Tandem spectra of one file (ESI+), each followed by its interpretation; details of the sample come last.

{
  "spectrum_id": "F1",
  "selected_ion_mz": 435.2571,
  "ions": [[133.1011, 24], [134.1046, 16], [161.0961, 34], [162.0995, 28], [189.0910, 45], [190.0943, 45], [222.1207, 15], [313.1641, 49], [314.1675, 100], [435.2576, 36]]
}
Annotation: Tentative composition C24H36NO6+. The selected precursor is its M+1 isotope peak. It comes off at 255 s.

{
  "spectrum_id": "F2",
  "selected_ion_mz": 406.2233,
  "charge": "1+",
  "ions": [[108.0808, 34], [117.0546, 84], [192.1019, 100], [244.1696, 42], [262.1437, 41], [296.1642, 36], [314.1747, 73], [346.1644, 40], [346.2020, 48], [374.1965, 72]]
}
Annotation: Tentative composition C22H32NO6+. It comes off at 249 s.
Fragment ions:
- 374.1965 C21H28NO5+ loss of CH4O
- 346.2020 C20H28NO4+ loss of C2H4O2
- 346.1644 C19H24NO5+ loss of C3H8O
- 314.1747 C19H24NO3+ loss of C3H8O3
- 296.1642 C19H22NO2+
- 262.1437 C15H20NO3+
- 244.1696 C16H22NO+
- 192.1019 C11H14NO2+
- 117.0546 C5H9O3+
- 108.0808 C7H10N+

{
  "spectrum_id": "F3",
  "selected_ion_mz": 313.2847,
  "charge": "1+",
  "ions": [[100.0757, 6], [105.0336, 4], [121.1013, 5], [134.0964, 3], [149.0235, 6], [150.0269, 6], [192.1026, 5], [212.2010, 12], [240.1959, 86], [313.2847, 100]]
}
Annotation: Likely formula C18H36N2O2 ([M+H]+, ion C18H37N2O2+). It comes off at 251 s.
Fragment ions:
- 313.2847 precursor
- 240.1959 C14H26NO2+ loss of C4H11N
- 212.2010 C13H26NO+
- 121.1013 C9H13+
- 105.0336 C7H5O+
- 100.0757 C5H10NO+

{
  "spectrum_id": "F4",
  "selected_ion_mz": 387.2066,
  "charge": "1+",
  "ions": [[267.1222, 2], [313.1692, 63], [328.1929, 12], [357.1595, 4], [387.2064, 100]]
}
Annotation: Formula candidates: C16H37O6P2+ (87% of fragment height). It comes off at 229 s.

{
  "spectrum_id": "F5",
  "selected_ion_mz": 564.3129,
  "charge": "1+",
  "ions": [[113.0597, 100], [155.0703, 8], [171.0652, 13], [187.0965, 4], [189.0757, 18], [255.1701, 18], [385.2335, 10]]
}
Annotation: Small ions: 155.0703 C8H11O3+, 113.0597 C6H9O2+. It comes off at 254 s.

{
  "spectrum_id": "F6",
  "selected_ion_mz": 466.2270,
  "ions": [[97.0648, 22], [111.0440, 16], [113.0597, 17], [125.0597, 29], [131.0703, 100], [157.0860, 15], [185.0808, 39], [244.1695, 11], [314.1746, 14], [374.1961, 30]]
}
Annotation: Small ions: 157.0860 C8H13O3+, 131.0703 C6H11O3+, 125.0597 C7H9O2+, 113.0597 C6H9O2+, 111.0440 C6H7O2+, 97.0648 C6H9O+. It comes off at 246 s.

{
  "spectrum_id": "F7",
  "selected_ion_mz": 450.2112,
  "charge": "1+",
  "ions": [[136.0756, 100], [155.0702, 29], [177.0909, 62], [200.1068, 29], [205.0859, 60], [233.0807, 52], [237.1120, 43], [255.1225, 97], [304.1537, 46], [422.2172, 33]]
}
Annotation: Likely formula C23H31NO8 ([M+H]+, ion C23H32NO8+). It comes off at 235 s.
Fragment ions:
- 422.2172 C22H32NO7+ loss of CO
- 304.1537 C17H22NO4+
- 255.1225 C13H19O5+
- 237.1120 C13H17O4+
- 233.0807 C13H13O4+
- 205.0859 C12H13O3+
- 200.1068 C13H14NO+
- 177.0909 C11H13O2+
- 155.0702 C8H11O3+
- 136.0756 C8H10NO+

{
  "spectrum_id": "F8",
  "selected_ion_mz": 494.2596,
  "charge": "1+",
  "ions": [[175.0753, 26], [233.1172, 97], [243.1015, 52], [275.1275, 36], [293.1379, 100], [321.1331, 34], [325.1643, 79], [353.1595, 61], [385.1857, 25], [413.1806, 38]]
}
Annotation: No annotation. It comes off at 230 s.

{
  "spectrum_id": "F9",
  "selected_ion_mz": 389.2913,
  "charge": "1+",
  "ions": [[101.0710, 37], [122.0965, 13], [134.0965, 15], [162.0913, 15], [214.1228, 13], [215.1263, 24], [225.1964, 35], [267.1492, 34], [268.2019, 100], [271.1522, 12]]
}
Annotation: Small ions: 134.0965 C9H12N+, 122.0965 C8H12N+, 101.0710 C4H9N2O+. It comes off at 248 s.

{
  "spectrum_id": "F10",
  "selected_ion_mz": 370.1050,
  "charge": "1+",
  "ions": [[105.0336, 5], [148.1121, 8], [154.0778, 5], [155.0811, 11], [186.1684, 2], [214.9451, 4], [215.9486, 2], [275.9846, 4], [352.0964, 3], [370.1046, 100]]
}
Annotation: Small ions: 148.1121 C10H14N+. It comes off at 255 s.

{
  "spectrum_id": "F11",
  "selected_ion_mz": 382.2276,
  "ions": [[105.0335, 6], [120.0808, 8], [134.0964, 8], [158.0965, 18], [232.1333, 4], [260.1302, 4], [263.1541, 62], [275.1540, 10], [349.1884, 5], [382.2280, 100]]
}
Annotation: Tentative composition C26H28N3+. It comes off at 257 s.
Fragment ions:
- 382.2280 precursor
- 275.1540 C19H19N2+
- 263.1541 C18H19N2+
- 158.0965 C11H12N+
- 134.0964 C9H12N+
- 120.0808 C8H10N+
Structure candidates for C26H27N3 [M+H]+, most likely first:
- Cc1ccc(CCn2c3c(c4ccccc42)CN(Cc2ccccc2)CC3)cn1, p=38%
- none of these, p=62%

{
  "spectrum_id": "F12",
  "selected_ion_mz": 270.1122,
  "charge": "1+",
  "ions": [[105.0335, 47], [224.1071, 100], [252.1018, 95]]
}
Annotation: Likely formula C16H15NO3 ([M+H]+, ion C16H16NO3+). It comes off at 228 s.
Fragment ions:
- 252.1018 C16H14NO2+ loss of H2O
- 224.1071 C15H14NO+ loss of CH2O2
- 105.0335 C7H5O+
Structure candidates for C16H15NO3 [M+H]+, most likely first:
- NC(Cc1ccc(C(=O)c2ccccc2)cc1)C(=O)O, p=17%
- N-Benzoyl-l-phenylalanine, O=C(NC(Cc1ccccc1)C(=O)O)c1ccccc1, p=9%
- alpha-(4-methoxyphenyl)-6-methyl-2-pyridineacrylic acid, COc1ccc(C(=Cc2cccc(C)n2)C(=O)O)cc1, p=5%
- none of these, p=69%

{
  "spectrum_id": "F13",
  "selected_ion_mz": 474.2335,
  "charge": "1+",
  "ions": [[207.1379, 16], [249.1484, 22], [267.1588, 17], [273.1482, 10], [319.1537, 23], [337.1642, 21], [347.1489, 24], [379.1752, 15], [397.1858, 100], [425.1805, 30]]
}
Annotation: Tentative composition C22H36NO10+. It comes off at 244 s.
Fragment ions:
- 425.1805 C21H29O9+ loss of CH7NO
- 397.1858 C20H29O8+ loss of C2H7NO2
- 379.1752 C20H27O7+ loss of C2H9NO3
- 347.1489 C19H23O6+
- 337.1642 C18H25O6+
- 267.1588 C15H23O4+
- 249.1484 C15H21O3+
- 207.1379 C13H19O2+

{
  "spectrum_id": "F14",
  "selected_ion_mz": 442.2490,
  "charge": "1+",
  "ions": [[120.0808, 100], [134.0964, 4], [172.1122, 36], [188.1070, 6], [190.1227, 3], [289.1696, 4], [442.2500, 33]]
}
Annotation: Tentative composition C28H32N3O2+. It comes off at 233 s.
Fragment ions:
- 442.2500 precursor
- 188.1070 C12H14NO+
- 172.1122 C12H14N+
- 134.0964 C9H12N+
- 120.0808 C8H10N+

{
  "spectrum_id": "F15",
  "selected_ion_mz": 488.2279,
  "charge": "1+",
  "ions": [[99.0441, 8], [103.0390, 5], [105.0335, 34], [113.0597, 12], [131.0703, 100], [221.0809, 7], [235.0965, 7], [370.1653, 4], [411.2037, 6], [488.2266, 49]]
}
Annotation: Tentative composition C26H34NO8+. It comes off at 252 s.
Fragment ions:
- 488.2266 precursor
- 370.1653 C21H24NO5+
- 235.0965 C13H15O4+
- 221.0809 C12H13O4+
- 131.0703 C6H11O3+
- 113.0597 C6H9O2+
- 105.0335 C7H5O+
- 103.0390 C4H7O3+
- 99.0441 C5H7O2+
Structure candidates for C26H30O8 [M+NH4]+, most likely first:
- CC1(C)OCC(C(OC(=O)c2ccccc2)C2OC(C)(C)OC2COC(=O)c2ccccc2)O1, p=9%
- dibutan-2-yl 2,3-dibenzoyloxybutanedioate, CCC(C)OC(=O)C(OC(=O)c1ccccc1)C(OC(=O)c1ccccc1)C(=O)OC(C)CC, p=3%
- none of these, p=88%

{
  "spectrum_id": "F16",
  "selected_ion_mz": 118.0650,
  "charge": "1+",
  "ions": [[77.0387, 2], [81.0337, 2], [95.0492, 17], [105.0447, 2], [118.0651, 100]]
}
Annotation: Tentative composition C8H8N+. It comes off at 229 s.

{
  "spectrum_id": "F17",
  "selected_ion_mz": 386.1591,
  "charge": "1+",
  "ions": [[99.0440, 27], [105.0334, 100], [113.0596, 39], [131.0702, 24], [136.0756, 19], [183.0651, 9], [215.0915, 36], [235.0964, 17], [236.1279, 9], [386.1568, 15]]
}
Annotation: Tentative composition C21H24NO6+. It comes off at 237 s.
Fragment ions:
- 386.1568 precursor
- 236.1279 C13H18NO3+
- 235.0964 C13H15O4+
- 215.0915 C10H15O5+
- 183.0651 C9H11O4+
- 136.0756 C8H10NO+
- 131.0702 C6H11O3+
- 113.0596 C6H9O2+
- 105.0334 C7H5O+
- 99.0440 C5H7O2+

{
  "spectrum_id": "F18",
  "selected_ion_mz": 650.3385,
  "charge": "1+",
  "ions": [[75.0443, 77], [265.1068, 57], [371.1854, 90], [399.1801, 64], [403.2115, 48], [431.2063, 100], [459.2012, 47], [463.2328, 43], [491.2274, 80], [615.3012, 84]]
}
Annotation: Neutral losses: H2O + NH3 to 615.3012. Small ions: 75.0443 C3H7O2+. It comes off at 255 s.

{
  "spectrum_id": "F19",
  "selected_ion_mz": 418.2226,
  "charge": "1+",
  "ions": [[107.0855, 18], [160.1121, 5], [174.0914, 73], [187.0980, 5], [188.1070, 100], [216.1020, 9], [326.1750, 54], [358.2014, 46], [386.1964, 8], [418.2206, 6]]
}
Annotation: Tentative composition C23H32NO6+. It comes off at 257 s.
Fragment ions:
- 418.2206 precursor
- 386.1964 C22H28NO5+ loss of CH4O
- 358.2014 C21H28NO4+ loss of C2H4O2
- 326.1750 C20H24NO3+ loss of C3H8O3
- 216.1020 C13H14NO2+
- 188.1070 C12H14NO+
- 174.0914 C11H12NO+
- 160.1121 C11H14N+
- 107.0855 C8H11+

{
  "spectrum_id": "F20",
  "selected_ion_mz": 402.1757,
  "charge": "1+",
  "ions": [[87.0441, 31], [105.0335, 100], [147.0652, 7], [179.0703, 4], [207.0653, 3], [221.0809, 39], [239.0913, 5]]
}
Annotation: Tentative composition C18H28NO9+. It comes off at 230 s.
Fragment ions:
- 239.0913 C12H15O5+
- 221.0809 C12H13O4+
- 147.0652 C6H11O4+
- 105.0335 C7H5O+
- 87.0441 C4H7O2+

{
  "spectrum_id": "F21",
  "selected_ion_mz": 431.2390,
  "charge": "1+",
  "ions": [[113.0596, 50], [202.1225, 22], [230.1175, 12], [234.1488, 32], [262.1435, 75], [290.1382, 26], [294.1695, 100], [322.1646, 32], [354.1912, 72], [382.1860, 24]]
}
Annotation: Small ions: 113.0596 C6H9O2+. It comes off at 256 s.

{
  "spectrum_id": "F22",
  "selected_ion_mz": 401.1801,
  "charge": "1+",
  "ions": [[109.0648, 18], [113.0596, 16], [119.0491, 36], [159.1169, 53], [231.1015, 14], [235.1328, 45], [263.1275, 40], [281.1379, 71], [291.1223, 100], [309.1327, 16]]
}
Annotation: Tentative composition C19H29O9+. It comes off at 237 s.
Fragment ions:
- 309.1327 C16H21O6+ loss of C3H8O3
- 291.1223 C16H19O5+
- 281.1379 C15H21O5+
- 263.1275 C15H19O4+
- 235.1328 C14H19O3+
- 159.1169 C12H15+
- 119.0491 C8H7O+
- 113.0596 C6H9O2+
- 109.0648 C7H9O+

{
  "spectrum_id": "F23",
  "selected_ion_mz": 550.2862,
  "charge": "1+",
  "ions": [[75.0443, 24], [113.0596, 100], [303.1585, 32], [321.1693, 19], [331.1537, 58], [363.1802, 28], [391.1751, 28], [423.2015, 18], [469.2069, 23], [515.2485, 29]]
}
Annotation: Neutral losses: H2O + NH3 to 515.2485. Small ions: 113.0596 C6H9O2+, 75.0443 C3H7O2+. It comes off at 232 s.

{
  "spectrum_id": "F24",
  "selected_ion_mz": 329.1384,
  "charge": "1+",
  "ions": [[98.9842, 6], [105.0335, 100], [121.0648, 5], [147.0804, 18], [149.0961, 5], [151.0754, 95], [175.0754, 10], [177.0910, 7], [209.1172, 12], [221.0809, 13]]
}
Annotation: Likely formula C19H20O5 ([M+H]+, ion C19H21O5+). It comes off at 253 s.
Fragment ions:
- 221.0809 C12H13O4+
- 209.1172 C12H17O3+
- 177.0910 C11H13O2+
- 175.0754 C11H11O2+
- 151.0754 C9H11O2+
- 149.0961 C10H13O+
- 147.0804 C10H11O+
- 121.0648 C8H9O+
- 105.0335 C7H5O+

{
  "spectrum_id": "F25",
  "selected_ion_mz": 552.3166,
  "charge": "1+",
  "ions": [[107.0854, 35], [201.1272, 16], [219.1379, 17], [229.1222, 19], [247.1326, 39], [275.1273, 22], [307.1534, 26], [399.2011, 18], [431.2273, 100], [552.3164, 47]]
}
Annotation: Tentative composition C29H46NO9+. It comes off at 226 s.
Fragment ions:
- 552.3164 precursor
- 431.2273 C21H35O9+
- 399.2011 C20H31O8+
- 307.1534 C17H23O5+
- 275.1273 C16H19O4+
- 247.1326 C15H19O3+
- 229.1222 C15H17O2+
- 219.1379 C14H19O2+
- 201.1272 C14H17O+
- 107.0854 C8H11+

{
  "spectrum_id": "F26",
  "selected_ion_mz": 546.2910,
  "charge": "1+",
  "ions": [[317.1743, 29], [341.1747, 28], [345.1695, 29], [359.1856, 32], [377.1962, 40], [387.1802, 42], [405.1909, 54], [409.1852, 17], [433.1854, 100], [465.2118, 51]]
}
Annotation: No confident match or formula. It comes off at 253 s.

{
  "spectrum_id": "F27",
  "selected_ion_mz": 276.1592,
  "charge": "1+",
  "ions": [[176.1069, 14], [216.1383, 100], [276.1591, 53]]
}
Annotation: Likely formula C16H21NO3 ([M+H]+, ion C16H22NO3+). It comes off at 254 s.
Fragment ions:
- 276.1591 precursor
- 216.1383 C14H18NO+ loss of C2H4O2
- 176.1069 C11H14NO+
Structure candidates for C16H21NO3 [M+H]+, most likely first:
- CC1Cc2c(ccc3c2N(C)CCCC3CC(=O)O)O1, p=9%
- CC1Cc2ccc3c(c2O1)N(C)CCCC3CC(=O)O, p=5%
- none of these, p=86%

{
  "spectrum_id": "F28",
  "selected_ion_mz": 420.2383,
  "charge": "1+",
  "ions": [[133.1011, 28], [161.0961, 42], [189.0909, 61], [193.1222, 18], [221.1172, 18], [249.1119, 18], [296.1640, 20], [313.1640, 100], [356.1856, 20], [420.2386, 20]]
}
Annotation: Tentative composition C23H34NO6+. It comes off at 248 s.
Fragment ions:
- 420.2386 precursor
- 356.1856 C21H26NO4+ loss of C2H8O2
- 313.1640 C16H25O6+
- 249.1119 C14H17O4+
- 221.1172 C13H17O3+
- 193.1222 C12H17O2+
- 189.0909 C12H13O2+
- 161.0961 C11H13O+
- 133.1011 C10H13+

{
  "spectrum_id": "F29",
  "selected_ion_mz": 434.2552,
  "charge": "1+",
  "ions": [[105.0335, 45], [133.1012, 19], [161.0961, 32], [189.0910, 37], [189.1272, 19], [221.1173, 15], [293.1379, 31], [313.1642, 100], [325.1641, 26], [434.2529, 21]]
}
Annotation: Formula candidates: C24H36NO6+ (100% of fragment height). Small ions: 133.1012 C10H13+. It comes off at 234 s.

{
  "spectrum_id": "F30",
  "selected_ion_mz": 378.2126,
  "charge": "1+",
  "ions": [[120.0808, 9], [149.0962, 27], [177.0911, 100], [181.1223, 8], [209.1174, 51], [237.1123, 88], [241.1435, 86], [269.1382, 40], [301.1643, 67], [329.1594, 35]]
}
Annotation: Formula candidates: C17H32NO8+ (79% of fragment height). Small ions: 149.0962 C10H13O+, 120.0808 C8H10N+. It comes off at 249 s.

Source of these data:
Sample origin: Homo sapiens
Mass spectrometer: Q Exactive
Sample: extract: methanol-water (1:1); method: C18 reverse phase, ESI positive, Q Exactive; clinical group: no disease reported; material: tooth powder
Title: phase2 1000 teeth
